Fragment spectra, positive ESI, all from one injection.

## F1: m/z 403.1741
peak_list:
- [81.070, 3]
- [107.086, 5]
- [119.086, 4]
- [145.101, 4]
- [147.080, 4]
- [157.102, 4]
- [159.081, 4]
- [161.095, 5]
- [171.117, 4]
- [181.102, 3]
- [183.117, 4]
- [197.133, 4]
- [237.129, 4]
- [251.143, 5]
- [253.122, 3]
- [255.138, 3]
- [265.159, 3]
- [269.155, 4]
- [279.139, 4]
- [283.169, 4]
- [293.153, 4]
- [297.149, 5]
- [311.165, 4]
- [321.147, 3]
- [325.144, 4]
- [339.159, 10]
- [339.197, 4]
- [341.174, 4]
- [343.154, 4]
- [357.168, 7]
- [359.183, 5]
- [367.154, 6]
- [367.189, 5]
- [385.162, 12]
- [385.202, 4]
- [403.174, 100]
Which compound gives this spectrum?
The ion is C22H27O7+. A better scan would help confirm this. Observed at 397 s.
Peak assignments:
  81.070 = C6H9+
  107.086 = C8H11+
  119.086 = C9H11+
  145.101 = C11H13+
  147.080 = C10H11O+
  157.102 = C12H13+
  159.081 = C11H11O+
  161.095 = C11H13O+
  171.117 = C13H15+
  181.102 = C14H13+
  183.117 = C14H15+
  197.133 = C15H17+
  251.143 = C18H19O+ loss of C4H8O6
  253.122 = C17H17O2+ loss of C5H10O5
  255.138 = C17H19O2+ loss of C5H8O5
  265.159 = C19H21O+ loss of C3H6O6
  269.155 = C18H21O2+ loss of C4H6O5
  283.169 = C19H23O2+ loss of C3H4O5
  293.153 = C20H21O2+ loss of C2H6O5
  297.149 = C19H21O3+ loss of C3H6O4
  311.165 = C20H23O3+ loss of C2H4O4
  325.144 = C20H21O4+ loss of C2H6O3
  339.159 = C21H23O4+ loss of CH2O2 + H2O
  343.154 = C20H23O5+ loss of C2H4O2
  367.154 = C22H23O5+ loss of 2 H2O
  403.174 = C22H27O7+ precursor

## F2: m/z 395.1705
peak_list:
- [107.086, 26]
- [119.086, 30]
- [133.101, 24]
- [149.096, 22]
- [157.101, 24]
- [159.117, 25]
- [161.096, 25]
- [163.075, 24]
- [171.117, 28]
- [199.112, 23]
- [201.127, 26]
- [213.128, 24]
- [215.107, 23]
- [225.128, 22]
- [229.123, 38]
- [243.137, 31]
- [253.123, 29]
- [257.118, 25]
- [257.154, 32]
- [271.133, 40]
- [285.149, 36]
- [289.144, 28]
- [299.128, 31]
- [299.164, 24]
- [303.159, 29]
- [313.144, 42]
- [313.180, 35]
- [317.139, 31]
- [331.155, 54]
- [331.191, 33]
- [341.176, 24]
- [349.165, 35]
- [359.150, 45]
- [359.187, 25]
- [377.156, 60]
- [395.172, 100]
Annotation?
C20H27O8+; most likely C20H26O8 as [M+H]+. No structure assigned. Observed at 401 s.
Peak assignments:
  107.086 = C8H11+
  119.086 = C9H11+
  133.101 = C10H13+
  149.096 = C10H13O+
  157.101 = C12H13+
  159.117 = C12H15+
  161.096 = C11H13O+
  163.075 = C10H11O2+
  171.117 = C13H15+
  199.112 = C14H15O+ loss of C6H12O7
  201.127 = C14H17O+ loss of C6H10O7
  213.128 = C15H17O+ loss of C5H10O7
  215.107 = C14H15O2+ loss of C6H12O6
  225.128 = C16H17O+ loss of C4H10O7
  229.123 = C15H17O2+ loss of C5H10O6
  243.137 = C16H19O2+ loss of C4H8O6
  253.123 = C17H17O2+ loss of C3H10O6
  257.118 = C16H17O3+ loss of C4H10O5
  257.154 = C17H21O2+ loss of C3H6O6
  271.133 = C17H19O3+ loss of C3H8O5
  285.149 = C18H21O3+ loss of C2H6O5
  289.144 = C17H21O4+ loss of C3H6O4
  299.128 = C18H19O4+ loss of C2H8O4
  299.164 = C19H23O3+ loss of CH4O5
  303.159 = C18H23O4+ loss of C2H4O4
  313.144 = C19H21O4+ loss of CH6O4
  317.139 = C18H21O5+ loss of C2H6O3
  331.155 = C19H23O5+ loss of CH2O2 + H2O
  349.165 = C19H25O6+ loss of CH2O2
  359.150 = C20H23O6+ loss of 2 H2O
  395.172 = C20H27O8+ precursor

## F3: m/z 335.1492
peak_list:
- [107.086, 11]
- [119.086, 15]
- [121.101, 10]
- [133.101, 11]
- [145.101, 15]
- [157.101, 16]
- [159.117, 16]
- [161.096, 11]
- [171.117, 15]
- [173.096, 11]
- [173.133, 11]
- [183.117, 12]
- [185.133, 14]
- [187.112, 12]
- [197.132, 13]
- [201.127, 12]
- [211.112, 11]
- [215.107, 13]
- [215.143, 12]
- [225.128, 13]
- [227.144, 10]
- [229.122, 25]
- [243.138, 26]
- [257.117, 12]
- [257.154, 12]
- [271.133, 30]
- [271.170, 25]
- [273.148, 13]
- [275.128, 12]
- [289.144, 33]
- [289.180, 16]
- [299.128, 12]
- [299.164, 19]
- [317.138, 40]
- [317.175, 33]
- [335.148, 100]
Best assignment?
C18H23O6+; most likely C18H22O6 as [M+H]+. No structure assigned. Observed at 401 s.
Peak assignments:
  107.086 = C8H11+
  119.086 = C9H11+
  121.101 = C9H13+
  133.101 = C10H13+
  145.101 = C11H13+ loss of C7H10O6
  157.101 = C12H13+ loss of C6H10O6
  159.117 = C12H15+ loss of C6H8O6
  161.096 = C11H13O+ loss of C7H10O5
  171.117 = C13H15+ loss of C5H8O6
  173.096 = C12H13O+ loss of C6H10O5
  173.133 = C13H17+ loss of C5H6O6
  183.117 = C14H15+ loss of C4H8O6
  185.133 = C14H17+ loss of C4H6O6
  187.112 = C13H15O+ loss of C5H8O5
  197.132 = C15H17+ loss of C3H6O6
  201.127 = C14H17O+ loss of C4H6O5
  211.112 = C15H15O+ loss of C3H8O5
  215.107 = C14H15O2+ loss of C4H8O4
  215.143 = C15H19O+ loss of C3H4O5
  225.128 = C16H17O+ loss of C2H6O5
  227.144 = C16H19O+ loss of C2H4O5
  229.122 = C15H17O2+ loss of C3H6O4
  243.138 = C16H19O2+ loss of C2H4O4
  257.117 = C16H17O3+ loss of C2H6O3
  257.154 = C17H21O2+ loss of CH2O4
  271.133 = C17H19O3+ loss of CH2O2 + H2O
  273.148 = C17H21O3+ loss of CH2O3
  275.128 = C16H19O4+ loss of C2H4O2
  289.144 = C17H21O4+ loss of CH2O2
  299.128 = C18H19O4+ loss of 2 H2O
  317.138 = C18H21O5+ loss of H2O
  335.148 = C18H23O6+ precursor

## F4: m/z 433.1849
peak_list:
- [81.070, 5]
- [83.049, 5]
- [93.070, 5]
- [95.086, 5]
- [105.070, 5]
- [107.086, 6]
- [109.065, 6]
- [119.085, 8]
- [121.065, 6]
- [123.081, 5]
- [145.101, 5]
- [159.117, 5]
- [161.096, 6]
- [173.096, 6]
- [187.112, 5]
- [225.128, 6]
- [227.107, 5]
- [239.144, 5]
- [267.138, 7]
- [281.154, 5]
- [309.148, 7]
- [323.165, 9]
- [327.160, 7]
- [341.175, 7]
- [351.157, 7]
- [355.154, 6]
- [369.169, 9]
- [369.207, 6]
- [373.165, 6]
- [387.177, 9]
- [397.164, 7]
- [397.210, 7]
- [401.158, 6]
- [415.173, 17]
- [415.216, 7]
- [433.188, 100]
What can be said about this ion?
Tentative composition C23H29O8+. Observed at 401 s.
Peak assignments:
  81.070 = C6H9+
  83.049 = C5H7O+
  93.070 = C7H9+
  95.086 = C7H11+
  105.070 = C8H9+
  107.086 = C8H11+
  109.065 = C7H9O+
  119.085 = C9H11+
  121.065 = C8H9O+
  123.081 = C8H11O+
  145.101 = C11H13+
  159.117 = C12H15+
  161.096 = C11H13O+
  173.096 = C12H13O+
  187.112 = C13H15O+
  225.128 = C16H17O+
  227.107 = C15H15O2+
  239.144 = C17H19O+ loss of C6H10O7
  267.138 = C18H19O2+ loss of C5H10O6
  281.154 = C19H21O2+ loss of C4H8O6
  309.148 = C20H21O3+ loss of C3H8O5
  323.165 = C21H23O3+ loss of C2H6O5
  327.160 = C20H23O4+ loss of C3H6O4
  341.175 = C21H25O4+ loss of C2H4O4
  355.154 = C21H23O5+ loss of C2H6O3
  373.165 = C21H25O6+ loss of C2H4O2
  397.164 = C23H25O6+ loss of 2 H2O
  433.188 = C23H29O8+ precursor

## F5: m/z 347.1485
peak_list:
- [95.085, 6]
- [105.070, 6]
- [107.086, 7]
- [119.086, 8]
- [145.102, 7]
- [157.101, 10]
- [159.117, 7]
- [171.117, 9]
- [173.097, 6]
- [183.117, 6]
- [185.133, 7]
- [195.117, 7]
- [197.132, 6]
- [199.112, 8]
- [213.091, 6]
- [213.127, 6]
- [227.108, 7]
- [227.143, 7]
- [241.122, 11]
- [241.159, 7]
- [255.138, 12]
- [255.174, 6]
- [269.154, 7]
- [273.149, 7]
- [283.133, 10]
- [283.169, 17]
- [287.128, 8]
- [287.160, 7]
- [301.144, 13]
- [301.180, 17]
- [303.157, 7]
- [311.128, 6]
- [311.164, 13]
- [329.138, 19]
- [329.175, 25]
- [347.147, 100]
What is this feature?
C19H23O6+; most likely C19H22O6 as [M+H]+. No structure assigned. Observed at 403 s.
Peak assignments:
  95.085 = C7H11+
  105.070 = C8H9+
  107.086 = C8H11+
  119.086 = C9H11+
  145.102 = C11H13+
  157.101 = C12H13+ loss of C7H10O6
  159.117 = C12H15+ loss of C7H8O6
  171.117 = C13H15+ loss of C6H8O6
  173.097 = C12H13O+ loss of C7H10O5
  183.117 = C14H15+ loss of C5H8O6
  185.133 = C14H17+ loss of C5H6O6
  195.117 = C15H15+ loss of C4H8O6
  197.132 = C15H17+ loss of C4H6O6
  199.112 = C14H15O+ loss of C5H8O5
  213.091 = C14H13O2+ loss of C5H10O4
  213.127 = C15H17O+ loss of C4H6O5
  227.108 = C15H15O2+ loss of C4H8O4
  227.143 = C16H19O+ loss of C3H4O5
  241.122 = C16H17O2+ loss of C3H6O4
  241.159 = C17H21O+ loss of C2H2O5
  255.138 = C17H19O2+ loss of C2H4O4
  269.154 = C18H21O2+ loss of CH2O4
  273.149 = C17H21O3+ loss of C2H2O3
  283.133 = C18H19O3+ loss of CH2O2 + H2O
  287.128 = C17H19O4+ loss of C2H4O2
  301.144 = C18H21O4+ loss of CH2O2
  311.128 = C19H19O4+ loss of 2 H2O
  329.138 = C19H21O5+ loss of H2O
  347.147 = C19H23O6+ precursor
Possible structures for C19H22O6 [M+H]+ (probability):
  Gibberellic acid, C=C1CC23CC1(O)CCC2C12C=CC(O)C(C)(C(=O)O1)C2C3C(=O)O 17%
  Ponalactone A, CC(C)C1OC(=O)C=C2C1=CC1OC(=O)C3(C)C(O)C4OC4C2(C)C13 6%
  something else 77%

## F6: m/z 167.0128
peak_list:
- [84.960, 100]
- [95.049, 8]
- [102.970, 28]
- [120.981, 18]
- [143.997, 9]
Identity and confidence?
Likely inorganic or metal-containing ion. Observed at 403 s.

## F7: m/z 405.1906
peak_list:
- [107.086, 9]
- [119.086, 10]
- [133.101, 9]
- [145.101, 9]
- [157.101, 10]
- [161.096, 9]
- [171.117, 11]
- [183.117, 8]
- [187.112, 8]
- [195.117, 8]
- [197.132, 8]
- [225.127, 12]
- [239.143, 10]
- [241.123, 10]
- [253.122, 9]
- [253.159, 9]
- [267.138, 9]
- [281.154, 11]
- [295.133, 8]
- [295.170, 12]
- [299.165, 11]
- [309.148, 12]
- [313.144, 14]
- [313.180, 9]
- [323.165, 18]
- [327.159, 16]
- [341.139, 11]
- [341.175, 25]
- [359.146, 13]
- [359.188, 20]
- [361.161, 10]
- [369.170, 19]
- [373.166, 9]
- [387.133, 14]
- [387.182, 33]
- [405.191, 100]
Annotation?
C22H29O7+; most likely C22H28O7 as [M+H]+. No structure assigned. Observed at 403 s.
Peak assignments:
  107.086 = C8H11+
  119.086 = C9H11+
  133.101 = C10H13+
  145.101 = C11H13+
  157.101 = C12H13+
  161.096 = C11H13O+
  171.117 = C13H15+
  183.117 = C14H15+
  187.112 = C13H15O+
  195.117 = C15H15+
  197.132 = C15H17+
  225.127 = C16H17O+ loss of C6H12O6
  239.143 = C17H19O+ loss of C5H10O6
  241.123 = C16H17O2+ loss of C6H12O5
  253.122 = C17H17O2+ loss of C5H12O5
  253.159 = C18H21O+ loss of C4H8O6
  267.138 = C18H19O2+ loss of C4H10O5
  281.154 = C19H21O2+ loss of C3H8O5
  295.133 = C19H19O3+ loss of C3H10O4
  295.170 = C20H23O2+ loss of C2H6O5
  299.165 = C19H23O3+ loss of C3H6O4
  309.148 = C20H21O3+ loss of C2H8O4
  313.144 = C19H21O4+ loss of C3H8O3
  313.180 = C20H25O3+ loss of C2H4O4
  323.165 = C21H23O3+ loss of CH6O4
  327.159 = C20H23O4+ loss of C2H6O3
  341.139 = C20H21O5+ loss of C2H8O2
  341.175 = C21H25O4+ loss of CH2O2 + H2O
  369.170 = C22H25O5+ loss of 2 H2O
  405.191 = C22H29O7+ precursor

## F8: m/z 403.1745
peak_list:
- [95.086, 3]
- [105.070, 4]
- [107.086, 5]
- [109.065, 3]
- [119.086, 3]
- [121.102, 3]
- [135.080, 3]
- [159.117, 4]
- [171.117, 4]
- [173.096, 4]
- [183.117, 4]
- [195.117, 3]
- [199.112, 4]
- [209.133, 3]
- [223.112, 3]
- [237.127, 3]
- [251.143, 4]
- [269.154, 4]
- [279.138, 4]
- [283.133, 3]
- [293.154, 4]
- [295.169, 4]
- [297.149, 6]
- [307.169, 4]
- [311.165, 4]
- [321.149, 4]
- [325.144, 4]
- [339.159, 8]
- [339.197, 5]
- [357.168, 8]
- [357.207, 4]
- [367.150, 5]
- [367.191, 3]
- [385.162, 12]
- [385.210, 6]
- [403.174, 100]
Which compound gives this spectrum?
Tentative composition C22H27O7+. A better scan would help confirm this. Observed at 403 s.
Peak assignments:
  95.086 = C7H11+
  105.070 = C8H9+
  107.086 = C8H11+
  109.065 = C7H9O+
  119.086 = C9H11+
  121.102 = C9H13+
  135.080 = C9H11O+
  159.117 = C12H15+
  171.117 = C13H15+
  173.096 = C12H13O+
  183.117 = C14H15+
  195.117 = C15H15+
  199.112 = C14H15O+
  209.133 = C16H17+ loss of C6H10O7
  223.112 = C16H15O+ loss of C6H12O6
  237.127 = C17H17O+ loss of C5H10O6
  251.143 = C18H19O+ loss of C4H8O6
  269.154 = C18H21O2+ loss of C4H6O5
  279.138 = C19H19O2+ loss of C3H8O5
  283.133 = C18H19O3+ loss of C4H8O4
  293.154 = C20H21O2+ loss of C2H6O5
  295.169 = C20H23O2+ loss of C2H4O5
  297.149 = C19H21O3+ loss of C3H6O4
  307.169 = C21H23O2+ loss of CH4O5
  311.165 = C20H23O3+ loss of C2H4O4
  321.149 = C21H21O3+ loss of CH6O4
  325.144 = C20H21O4+ loss of C2H6O3
  339.159 = C21H23O4+ loss of CH2O2 + H2O
  403.174 = C22H27O7+ precursor

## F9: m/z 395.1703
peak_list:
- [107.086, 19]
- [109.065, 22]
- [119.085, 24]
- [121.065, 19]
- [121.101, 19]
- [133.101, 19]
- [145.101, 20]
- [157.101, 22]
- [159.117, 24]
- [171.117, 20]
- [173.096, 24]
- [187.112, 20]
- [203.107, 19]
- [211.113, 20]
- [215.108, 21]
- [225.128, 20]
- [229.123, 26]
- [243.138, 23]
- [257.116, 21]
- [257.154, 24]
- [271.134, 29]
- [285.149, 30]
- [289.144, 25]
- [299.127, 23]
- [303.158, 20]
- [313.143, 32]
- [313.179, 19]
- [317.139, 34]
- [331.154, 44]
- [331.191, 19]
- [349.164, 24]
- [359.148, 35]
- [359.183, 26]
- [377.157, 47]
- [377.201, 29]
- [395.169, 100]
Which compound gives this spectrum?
C20H27O8+; most likely C20H26O8 as [M+H]+. No structure assigned. Observed at 407 s.
Peak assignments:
  107.086 = C8H11+
  109.065 = C7H9O+
  119.085 = C9H11+
  121.065 = C8H9O+
  121.101 = C9H13+
  133.101 = C10H13+
  145.101 = C11H13+
  157.101 = C12H13+
  159.117 = C12H15+
  171.117 = C13H15+
  173.096 = C12H13O+
  187.112 = C13H15O+
  203.107 = C13H15O2+ loss of C7H12O6
  215.108 = C14H15O2+ loss of C6H12O6
  225.128 = C16H17O+ loss of C4H10O7
  229.123 = C15H17O2+ loss of C5H10O6
  243.138 = C16H19O2+ loss of C4H8O6
  257.154 = C17H21O2+ loss of C3H6O6
  271.134 = C17H19O3+ loss of C3H8O5
  285.149 = C18H21O3+ loss of C2H6O5
  289.144 = C17H21O4+ loss of C3H6O4
  299.127 = C18H19O4+ loss of C2H8O4
  303.158 = C18H23O4+ loss of C2H4O4
  313.143 = C19H21O4+ loss of CH6O4
  317.139 = C18H21O5+ loss of C2H6O3
  331.154 = C19H23O5+ loss of CH2O2 + H2O
  349.164 = C19H25O6+ loss of CH2O2
  395.169 = C20H27O8+ precursor

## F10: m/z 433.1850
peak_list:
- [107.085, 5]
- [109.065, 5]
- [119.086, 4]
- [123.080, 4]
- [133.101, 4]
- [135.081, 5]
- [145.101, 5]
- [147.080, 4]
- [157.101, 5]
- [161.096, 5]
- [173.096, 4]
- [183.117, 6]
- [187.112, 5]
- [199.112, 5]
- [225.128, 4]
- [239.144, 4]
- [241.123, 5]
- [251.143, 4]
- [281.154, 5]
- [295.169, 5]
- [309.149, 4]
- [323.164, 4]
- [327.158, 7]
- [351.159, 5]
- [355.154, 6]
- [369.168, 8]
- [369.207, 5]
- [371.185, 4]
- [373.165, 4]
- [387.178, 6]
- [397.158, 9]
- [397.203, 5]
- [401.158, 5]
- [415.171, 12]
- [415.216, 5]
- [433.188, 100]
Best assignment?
Tentative composition C23H29O8+. A better scan would help confirm this. Observed at 407 s.
Peak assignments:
  107.085 = C8H11+
  109.065 = C7H9O+
  119.086 = C9H11+
  123.080 = C8H11O+
  133.101 = C10H13+
  135.081 = C9H11O+
  145.101 = C11H13+
  147.080 = C10H11O+
  157.101 = C12H13+
  161.096 = C11H13O+
  173.096 = C12H13O+
  183.117 = C14H15+
  187.112 = C13H15O+
  199.112 = C14H15O+
  225.128 = C16H17O+
  241.123 = C16H17O2+ loss of C7H12O6
  251.143 = C18H19O+ loss of C5H10O7
  281.154 = C19H21O2+ loss of C4H8O6
  295.169 = C20H23O2+ loss of C3H6O6
  309.149 = C20H21O3+ loss of C3H8O5
  323.164 = C21H23O3+ loss of C2H6O5
  351.159 = C22H23O4+ loss of CH6O4
  355.154 = C21H23O5+ loss of C2H6O3
  371.185 = C22H27O5+ loss of CH2O3
  373.165 = C21H25O6+ loss of C2H4O2
  433.188 = C23H29O8+ precursor

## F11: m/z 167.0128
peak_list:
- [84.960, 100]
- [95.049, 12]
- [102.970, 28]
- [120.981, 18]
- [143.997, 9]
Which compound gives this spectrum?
Likely inorganic or metal-containing ion. Observed at 410 s.

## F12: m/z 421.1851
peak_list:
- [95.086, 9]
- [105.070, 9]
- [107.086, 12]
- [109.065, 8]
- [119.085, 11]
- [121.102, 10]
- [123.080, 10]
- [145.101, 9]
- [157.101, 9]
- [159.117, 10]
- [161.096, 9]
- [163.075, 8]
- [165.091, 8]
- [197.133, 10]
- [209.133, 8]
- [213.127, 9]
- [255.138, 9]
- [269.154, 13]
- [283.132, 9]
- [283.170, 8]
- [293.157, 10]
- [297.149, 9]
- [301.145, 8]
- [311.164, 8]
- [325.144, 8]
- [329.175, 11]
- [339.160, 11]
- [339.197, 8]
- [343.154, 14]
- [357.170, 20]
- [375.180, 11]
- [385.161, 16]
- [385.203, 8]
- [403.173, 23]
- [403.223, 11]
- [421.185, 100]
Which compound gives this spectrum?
C22H29O8+; most likely C22H28O8 as [M+H]+. No structure assigned. Observed at 417 s.
Peak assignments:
  95.086 = C7H11+
  105.070 = C8H9+
  107.086 = C8H11+
  109.065 = C7H9O+
  119.085 = C9H11+
  121.102 = C9H13+
  123.080 = C8H11O+
  145.101 = C11H13+
  157.101 = C12H13+
  159.117 = C12H15+
  161.096 = C11H13O+
  163.075 = C10H11O2+
  165.091 = C10H13O2+
  197.133 = C15H17+
  209.133 = C16H17+
  213.127 = C15H17O+
  255.138 = C17H19O2+ loss of C5H10O6
  269.154 = C18H21O2+ loss of C4H8O6
  283.132 = C18H19O3+ loss of C4H10O5
  283.170 = C19H23O2+ loss of C3H6O6
  297.149 = C19H21O3+ loss of C3H8O5
  311.164 = C20H23O3+ loss of C2H6O5
  325.144 = C20H21O4+ loss of C2H8O4
  329.175 = C20H25O4+ loss of C2H4O4
  339.160 = C21H23O4+ loss of CH6O4
  343.154 = C20H23O5+ loss of C2H6O3
  357.170 = C21H25O5+ loss of CH2O2 + H2O
  375.180 = C21H27O6+ loss of CH2O2
  421.185 = C22H29O8+ precursor
Possible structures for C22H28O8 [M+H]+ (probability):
  CC1CC12C(=O)C1=C(C(=O)C2O)C2(C)CCCC(C)(CC(=O)O)C2C(O)C1OC=O 10%
  something else 90%

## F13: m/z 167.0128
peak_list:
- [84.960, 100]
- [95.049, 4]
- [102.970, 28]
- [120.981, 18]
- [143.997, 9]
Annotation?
Likely inorganic or metal-containing ion. Observed at 417 s.

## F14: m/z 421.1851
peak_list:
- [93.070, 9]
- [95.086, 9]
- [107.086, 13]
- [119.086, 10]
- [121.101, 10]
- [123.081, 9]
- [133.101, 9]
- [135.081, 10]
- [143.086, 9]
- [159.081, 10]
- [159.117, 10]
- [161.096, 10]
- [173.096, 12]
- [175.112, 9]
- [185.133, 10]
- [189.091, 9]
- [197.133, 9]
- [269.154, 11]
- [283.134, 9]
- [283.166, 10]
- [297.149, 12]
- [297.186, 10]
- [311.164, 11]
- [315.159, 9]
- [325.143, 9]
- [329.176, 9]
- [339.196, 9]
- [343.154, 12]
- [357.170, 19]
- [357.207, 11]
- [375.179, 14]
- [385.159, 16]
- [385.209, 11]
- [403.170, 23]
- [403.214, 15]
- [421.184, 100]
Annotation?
C22H29O8+; most likely C22H28O8 as [M+H]+. No structure assigned. A better scan would help confirm this. Observed at 423 s.
Peak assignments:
  93.070 = C7H9+
  95.086 = C7H11+
  107.086 = C8H11+
  119.086 = C9H11+
  121.101 = C9H13+
  123.081 = C8H11O+
  133.101 = C10H13+
  135.081 = C9H11O+
  143.086 = C11H11+
  159.081 = C11H11O+
  159.117 = C12H15+
  161.096 = C11H13O+
  173.096 = C12H13O+
  175.112 = C12H15O+
  185.133 = C14H17+
  189.091 = C12H13O2+
  197.133 = C15H17+
  269.154 = C18H21O2+ loss of C4H8O6
  283.134 = C18H19O3+ loss of C4H10O5
  297.149 = C19H21O3+ loss of C3H8O5
  297.186 = C20H25O2+ loss of C2H4O6
  311.164 = C20H23O3+ loss of C2H6O5
  315.159 = C19H23O4+ loss of C3H6O4
  325.143 = C20H21O4+ loss of C2H8O4
  343.154 = C20H23O5+ loss of C2H6O3
  357.170 = C21H25O5+ loss of CH2O2 + H2O
  421.184 = C22H29O8+ precursor

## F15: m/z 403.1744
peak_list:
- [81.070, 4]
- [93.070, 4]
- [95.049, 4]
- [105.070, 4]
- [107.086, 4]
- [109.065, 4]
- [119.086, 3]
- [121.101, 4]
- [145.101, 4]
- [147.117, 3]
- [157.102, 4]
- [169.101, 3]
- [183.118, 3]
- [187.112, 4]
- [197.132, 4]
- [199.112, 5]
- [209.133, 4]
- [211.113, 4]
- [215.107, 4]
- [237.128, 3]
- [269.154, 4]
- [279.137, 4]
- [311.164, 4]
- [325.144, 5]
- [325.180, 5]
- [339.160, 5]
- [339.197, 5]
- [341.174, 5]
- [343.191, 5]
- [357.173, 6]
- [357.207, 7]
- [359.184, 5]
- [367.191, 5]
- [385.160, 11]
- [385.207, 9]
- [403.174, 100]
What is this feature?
The ion is C22H27O7+. A better scan would help confirm this. Observed at 423 s.
Peak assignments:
  81.070 = C6H9+
  93.070 = C7H9+
  95.049 = C6H7O+
  105.070 = C8H9+
  107.086 = C8H11+
  109.065 = C7H9O+
  119.086 = C9H11+
  121.101 = C9H13+
  145.101 = C11H13+
  147.117 = C11H15+
  157.102 = C12H13+
  169.101 = C13H13+
  183.118 = C14H15+
  187.112 = C13H15O+
  197.132 = C15H17+
  199.112 = C14H15O+
  209.133 = C16H17+ loss of C6H10O7
  215.107 = C14H15O2+ loss of C8H12O5
  237.128 = C17H17O+ loss of C5H10O6
  269.154 = C18H21O2+ loss of C4H6O5
  311.164 = C20H23O3+ loss of C2H4O4
  325.144 = C20H21O4+ loss of C2H6O3
  325.180 = C21H25O3+ loss of CH2O4
  339.160 = C21H23O4+ loss of CH2O2 + H2O
  403.174 = C22H27O7+ precursor

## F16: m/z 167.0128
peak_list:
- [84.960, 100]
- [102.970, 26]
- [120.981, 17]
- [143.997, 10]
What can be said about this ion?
Likely inorganic or metal-containing ion. Observed at 424 s.

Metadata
Source given for the study: environmental samples
Instrument: Q Exactive
Extract: solid phase extraction (PPL), methanol
Method: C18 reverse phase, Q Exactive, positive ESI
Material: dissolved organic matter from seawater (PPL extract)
Project: Lab ETNP 2017 and 2018
Keywords: DOM, marine metabolomes
